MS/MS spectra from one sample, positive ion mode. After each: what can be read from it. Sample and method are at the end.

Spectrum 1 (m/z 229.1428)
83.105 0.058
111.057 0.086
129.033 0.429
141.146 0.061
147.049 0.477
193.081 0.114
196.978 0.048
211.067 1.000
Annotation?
Best ion formula, uncertain: C12H21O4+. This scan alone may not settle the call. Some main peaks are unassigned, so the spectrum may be mixed. Retention 19.3 min.

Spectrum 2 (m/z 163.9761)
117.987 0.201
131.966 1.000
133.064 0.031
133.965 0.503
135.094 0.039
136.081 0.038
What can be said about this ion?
Likely inorganic or metal-containing ion. This scan alone may not settle the call. Retention 20.0 min.

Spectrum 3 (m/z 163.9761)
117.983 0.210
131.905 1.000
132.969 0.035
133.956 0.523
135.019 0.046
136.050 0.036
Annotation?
Likely inorganic or metal-containing ion. This scan alone may not settle the call. Retention 19.4 min.

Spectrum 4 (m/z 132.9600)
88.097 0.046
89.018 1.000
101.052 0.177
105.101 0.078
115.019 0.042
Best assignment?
Likely inorganic or metal-containing ion. This scan alone may not settle the call. Retention 19.7 min.

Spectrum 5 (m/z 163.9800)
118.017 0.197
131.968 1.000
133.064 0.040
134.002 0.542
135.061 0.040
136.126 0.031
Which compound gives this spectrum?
Likely inorganic or metal-containing ion. This scan alone may not settle the call. Retention 19.4 min.

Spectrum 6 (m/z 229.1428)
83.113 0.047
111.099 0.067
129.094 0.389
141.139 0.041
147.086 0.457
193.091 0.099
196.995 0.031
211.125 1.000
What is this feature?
Best ion formula, uncertain: C12H21O4+. This scan alone may not settle the call. Some main peaks are unassigned, so the spectrum may be mixed. Retention 19.9 min.

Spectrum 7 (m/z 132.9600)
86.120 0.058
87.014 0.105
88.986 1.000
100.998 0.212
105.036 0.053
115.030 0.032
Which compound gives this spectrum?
Likely inorganic or metal-containing ion. This scan alone may not settle the call. Retention 18.6 min.

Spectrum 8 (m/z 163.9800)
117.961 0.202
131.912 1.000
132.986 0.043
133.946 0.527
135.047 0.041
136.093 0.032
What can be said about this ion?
Likely inorganic or metal-containing ion. This scan alone may not settle the call. Retention 19.8 min.

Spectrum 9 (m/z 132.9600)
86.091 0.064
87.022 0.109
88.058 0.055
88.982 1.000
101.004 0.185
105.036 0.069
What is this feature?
Likely inorganic or metal-containing ion. This scan alone may not settle the call. Retention 19.3 min.

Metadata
Species: Homo sapiens
Mass spectrometer: LTQ Orbitrap Velos (Thermo Scientific)
Preparation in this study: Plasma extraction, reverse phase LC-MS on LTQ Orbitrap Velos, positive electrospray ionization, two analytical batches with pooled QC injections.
Material: maternal plasma
Study: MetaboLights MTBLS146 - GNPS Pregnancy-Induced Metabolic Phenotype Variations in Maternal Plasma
Keywords: Homo sapiens
